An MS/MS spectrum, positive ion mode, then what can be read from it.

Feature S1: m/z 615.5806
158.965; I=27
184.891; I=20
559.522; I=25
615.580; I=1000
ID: The ion is C38H76N2NaO2+. This ion alone may not settle the call. RT = 11.8 min

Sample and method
Source: Acinonyx jubatus
Mass spectrometer: maXis
Treatment: diet transition phase 2
Extract: 50% methanol
Method: C18 UHPLC, maXis Q-TOF, positive mode
Material: feces
Study: SEED - Cheetah diet / livers necrosis study - Ion Identity Networking
MassIVE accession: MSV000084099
